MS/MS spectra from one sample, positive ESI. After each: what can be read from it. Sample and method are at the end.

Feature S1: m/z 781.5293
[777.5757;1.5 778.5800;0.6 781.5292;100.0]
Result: Tentative composition C38H78NaO14+. This ion alone may not settle the call. Elutes at 383 s.

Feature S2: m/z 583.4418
[85.1010;9.7[C6H13+] 87.0425;3.3 89.0588;65.3[C4H9O2+] 90.0620;4.7 99.1148;4.9 111.1149;2.5 113.1314;3.9[C8H17+] 117.0904;8.1[C6H13O2+] 127.1479;3.6[C9H19+] 131.0682;3.0 133.0848;79.2[C6H13O3+] 134.0883;3.7 161.1160;3.0 169.1960;10.8 175.0961;3.9[C8H15O4+] 177.1115;44.4[C8H17O4+] 178.1152;5.1 213.2208;11.5[C14H29O+] 214.2255;2.6 221.1374;22.6[C10H21O5+] 257.2473;31.7[C16H33O2+] 258.2486;5.0 265.1633;10.1[C12H25O6+] 283.1736;3.4[C12H27O7+] 301.2727;20.9[C18H37O3+] 302.2755;4.4 309.1889;4.9[C14H29O7+] 327.2006;2.9 345.2993;2.8 353.2163;4.7[C16H33O8+] 371.2271;3.8[C16H35O9+] 415.2523;21.3[C18H39O10+] 416.2560;4.7 451.3659;2.9 539.4166;5.7[C28H59O9+] 583.4414;100.0[precursor]]
Result: [M+H]+ of C30H62O10; a weak lead is Polidocanol, CCCCCCCCCCCCOCCOCCOCCOCCOCCOCCOCCOCCOCCO or something close to it. Estimated probability 0.58. Elutes at 384 s.
Ranked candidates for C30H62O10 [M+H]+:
- Polidocanol, CCCCCCCCCCCCOCCOCCOCCOCCOCCOCCOCCOCCOCCO 0.58
- none of these 0.42

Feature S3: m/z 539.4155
[85.1006;13.5[C6H13+] 87.0429;3.5 89.0591;84.7[C4H9O2+] 90.0630;4.4 97.1005;3.4 99.1165;7.3[C7H15+] 111.1167;2.8 113.1322;5.1[C8H17+] 117.0900;9.3[C6H13O2+] 127.1474;4.6[C9H19+] 131.0686;3.0 133.0852;87.5[C6H13O3+] 134.0889;6.3 135.0983;2.4 161.1168;3.6[C8H17O3+] 169.1942;16.0[C12H25+] 177.1115;58.5[C8H17O4+] 178.1150;4.8 213.2207;17.3[C14H29O+] 221.1372;19.9[C10H21O5+] 239.1483;2.5 257.2473;34.6[C16H33O2+] 258.2514;5.1 265.1632;9.6[C12H25O6+] 283.1746;3.7[C12H27O7+] 301.2731;23.7[C18H37O3+] 302.2786;2.9 309.1884;3.9 327.2000;5.1[C14H31O8+] 353.2177;3.0 371.2269;33.0[C16H35O9+] 372.2324;6.4 407.3367;2.3 451.3620;4.7[C24H51O7+] 495.3905;3.8[C26H55O8+] 539.4149;100.0[precursor]]
Result: [M+H]+ of C28H58O9; a weak lead is Octaethylene glycol monododecyl ether, CCCCCCCCCCCCOCCOCCOCCOCCOCCOCCOCCOCCO or something close to it. Class: Organooxygen compounds. Estimated probability 0.51. Elutes at 385 s.
Ranked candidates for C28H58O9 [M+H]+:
- Octaethylene glycol monododecyl ether, CCCCCCCCCCCCOCCOCCOCCOCCOCCOCCOCCOCCO 0.51
- none of these 0.49

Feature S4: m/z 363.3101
[85.1003;10.3[C6H13+] 89.0588;76.2 90.0617;2.5 97.0995;2.0 99.1165;5.4[C7H15+] 107.0694;6.6[C4H11O3+] 113.1309;4.9 127.1466;3.0 133.0850;48.1 134.0891;2.0 151.0956;5.3[C6H15O4+] 169.1942;8.1[C12H25+] 177.1114;17.4 195.1222;73.9[C8H19O5+] 196.1256;5.6 213.2208;5.4[C14H29O+] 257.2466;6.8[C16H33O2+] 301.2715;2.5 319.2844;2.2 363.3099;100.0[precursor]]
Result: [M+H]+ of C20H42O5; a weak lead is 3,6,9,12-Tetraoxatetracosan-1-ol, CCCCCCCCCCCCOCCOCCOCCOCCO or something close to it. Estimated probability 0.58. Elutes at 389 s.
Ranked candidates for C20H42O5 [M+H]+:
- 3,6,9,12-Tetraoxatetracosan-1-ol, CCCCCCCCCCCCOCCOCCOCCOCCO 0.41
- none of these 0.59

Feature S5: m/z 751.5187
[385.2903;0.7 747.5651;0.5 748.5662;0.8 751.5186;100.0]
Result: The ion is C37H76NaO13+. This ion alone may not settle the call. Elutes at 390 s.

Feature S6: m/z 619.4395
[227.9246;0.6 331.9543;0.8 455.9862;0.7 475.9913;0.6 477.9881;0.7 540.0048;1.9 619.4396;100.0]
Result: Tentative composition C31H64NaO10+. This ion alone may not settle the call. Elutes at 390 s.

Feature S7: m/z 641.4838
[85.1004;6.3[C6H13+] 87.0432;3.0[C4H7O2+] 89.0584;43.1 90.0624;2.6 99.1162;6.3[C7H15+] 113.1312;7.7 117.0910;4.8[C6H13O2+] 125.1331;2.5[C9H17+] 127.1467;8.3 131.0696;4.0[C6H11O3+] 133.0849;62.2[C6H13O3+] 134.0883;5.6 175.0968;3.3[C8H15O4+] 177.1114;43.1[C8H17O4+] 178.1129;2.9 183.2102;12.1[C13H27+] 221.1382;19.0[C10H21O5+] 227.2364;3.6[C15H31O+] 239.1508;3.2 265.1645;9.4[C12H25O6+] 271.2615;10.7[C17H35O2+] 272.2700;3.6 309.1909;6.5[C14H29O7+] 315.2873;15.6 316.2965;2.9 340.2183;2.6 353.2159;3.7[C16H33O8+] 359.3197;2.8 371.2275;2.6[C16H35O9+] 415.2483;3.7 441.2674;2.9[C20H41O10+] 459.2788;32.6[C20H43O11+] 460.2848;7.2 553.4317;2.9[C29H61O9+] 597.4563;3.2[C31H65O10+] 641.4838;100.0[precursor]]
Result: [M+H]+ of C33H68O11; a weak lead is C13-Alcohol-10-ethoxylate, CCCCCCCCCCCCCOCCOCCOCCOCCOCCOCCOCCOCCOCCOCCO or something close to it. Estimated probability 0.51. Elutes at 391 s.
Ranked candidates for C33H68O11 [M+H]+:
- C13-Alcohol-10-ethoxylate, CCCCCCCCCCCCCOCCOCCOCCOCCOCCOCCOCCOCCOCCOCCO 0.34
- CC(C)CCCCCCCCCCOCCOCCOCCOCCOCCOCCOCCOCCOCCOCCO 0.03
- none of these 0.63

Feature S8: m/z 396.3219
[83.0866;2.4 85.1006;2.5 113.0704;27.1[C5H9N2O+] 130.0974;18.1[C5H12N3O+] 141.0650;43.9[C6H9N2O2+] 142.0662;2.4 158.0917;95.8[C6H12N3O2+] 159.0957;4.7 195.1234;5.0 239.2361;2.9 282.2768;5.5 368.3275;4.1[C21H42N3O2+] 377.3249;7.2 396.3217;100.0[precursor]]
Result: Tentative composition C22H42N3O3+. Estimated probability 0.74. Elutes at 397 s.

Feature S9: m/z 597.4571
[85.1002;9.5[C6H13+] 87.0425;2.7 89.0591;65.4[C4H9O2+] 99.1158;4.8[C7H15+] 113.1313;8.2[C8H17+] 117.0905;6.8[C6H13O2+] 127.1466;4.4 131.0705;2.6 133.0852;87.1[C6H13O3+] 134.0877;6.7 135.0956;2.4 141.1631;5.1[C10H21+] 177.1109;51.4[C8H17O4+] 178.1169;6.8 183.2091;25.6 184.2118;2.6 221.1377;29.0[C10H21O5+] 222.1408;3.1 227.2354;3.0 265.1646;12.3[C12H25O6+] 271.2644;11.4 272.2662;2.9 283.1749;5.6[C12H27O7+] 309.1916;5.5[C14H29O7+] 315.2883;16.7[C19H39O3+] 316.2915;4.9 327.1999;6.7[C14H31O8+] 353.2109;4.7 371.2306;5.7 415.2529;53.0[C18H39O10+] 416.2552;12.7 417.2570;2.8 465.3747;2.6 509.4060;5.2[C27H57O8+] 553.4279;4.8[C29H61O9+] 597.4553;100.0[precursor]]
Result: Ion C31H65O10+, likely [M+H]+ of C31H64O10; structure open. Class: Organooxygen compounds. Estimated probability 0.85. Elutes at 399 s.
Ranked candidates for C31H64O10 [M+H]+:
- CCCCCCCCCCCCCOCCOCCOCCOCCOCCOCCOCCOCCOCCO 0.35
- CCCCCCCCCCC(C)COCCOCCOCCOCCOCCOCCOCCOCCOCCO 0.04
- CC(C)CCCCCCCCCCOCCOCCOCCOCCOCCOCCOCCOCCOCCO 0.04
- CCCCCCCC(CCCCC)OCCOCCOCCOCCOCCOCCOCCOCCOCCO 0.03
- none of these 0.54

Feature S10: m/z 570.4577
[85.1010;3.1[C6H13+] 89.0583;21.2 90.0628;1.2 99.1134;1.0 113.1320;1.1 117.0873;1.0 127.1474;2.9[C9H19+] 131.0705;1.3 133.0858;20.0[C6H13O3+] 134.0891;1.5 177.1107;11.7 183.2101;3.6[C13H27+] 184.2110;1.9 221.1395;3.9 265.1614;2.1 271.2654;2.1 272.2696;1.1 282.2775;1.1 283.1765;1.9 309.1885;1.1 315.2905;5.5 316.2859;1.2 318.2035;1.8 327.2026;3.3 353.2168;1.9 371.2264;15.2[C16H35O9+] 372.2335;3.0 509.4060;6.0[C27H57O8+] 510.4090;2.5 553.4311;49.2[C29H61O9+] 554.4345;18.3 555.4379;3.9 570.4575;100.0[precursor]]
Result: The ion is C29H64NO9+. This scan alone may not settle the call. Estimated probability 0.96. Elutes at 399 s.
Ranked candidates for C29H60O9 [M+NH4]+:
- CCCCCCCCCCCCCOCCOCCOCCOCCOCCOCCOCCOCCO 0.19
- none of these 0.81

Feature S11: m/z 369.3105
[106.0846;2.0 113.0701;4.6[C5H9N2O+] 114.0543;37.5[C5H8NO2+] 131.0808;100.0[C5H11N2O2+] 132.0827;5.7 369.3114;74.0[precursor]]
Result: Ion C21H41N2O3+, likely [M+H]+ of C21H40N2O3; structure open. Estimated probability 0.79. Elutes at 401 s.
Ranked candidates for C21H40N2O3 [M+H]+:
- CCCCCCCCCCCCCCCC(=O)NCCN1CCOC1=O (in silico) 0.19
- none of these 0.81

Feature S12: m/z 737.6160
[114.0541;11.6[C5H8NO2+] 131.0807;45.4[C5H11N2O2+] 132.0834;2.9 369.3110;100.0[C21H41N2O3+] 370.3141;26.8 371.3172;2.8]
Result: Tentative composition C42H81N4O6+. Estimated probability 0.87. Elutes at 403 s.

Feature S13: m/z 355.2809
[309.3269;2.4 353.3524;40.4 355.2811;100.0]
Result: Tentative composition C19H40NaO4+. This ion alone may not settle the call. Elutes at 405 s.

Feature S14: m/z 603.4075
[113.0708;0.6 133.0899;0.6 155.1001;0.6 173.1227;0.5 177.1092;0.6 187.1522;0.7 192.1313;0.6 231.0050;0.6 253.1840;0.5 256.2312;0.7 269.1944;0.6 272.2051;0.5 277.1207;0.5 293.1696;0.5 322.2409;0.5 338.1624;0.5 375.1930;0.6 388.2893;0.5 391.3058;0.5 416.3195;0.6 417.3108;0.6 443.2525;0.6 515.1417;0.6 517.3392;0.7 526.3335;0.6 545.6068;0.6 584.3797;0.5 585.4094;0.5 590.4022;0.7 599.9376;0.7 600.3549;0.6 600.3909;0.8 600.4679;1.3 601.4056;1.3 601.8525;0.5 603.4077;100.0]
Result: Tentative composition C30H60NaO10+. This ion alone may not settle the call. Elutes at 405 s.

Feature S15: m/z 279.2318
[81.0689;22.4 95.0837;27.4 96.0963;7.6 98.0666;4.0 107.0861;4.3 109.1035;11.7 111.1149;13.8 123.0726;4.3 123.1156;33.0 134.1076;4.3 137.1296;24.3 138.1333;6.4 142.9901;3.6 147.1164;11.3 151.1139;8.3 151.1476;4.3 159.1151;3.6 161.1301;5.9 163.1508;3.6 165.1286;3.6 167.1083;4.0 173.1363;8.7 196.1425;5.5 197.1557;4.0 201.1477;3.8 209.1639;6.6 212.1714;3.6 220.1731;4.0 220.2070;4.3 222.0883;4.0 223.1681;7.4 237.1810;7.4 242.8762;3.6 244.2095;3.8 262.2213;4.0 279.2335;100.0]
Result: Losses from the precursor: C4H8 to 223.1681. Low-mass fragments fit 151.1476 C11H19+, 147.1164 C11H15+. Elutes at 406 s.
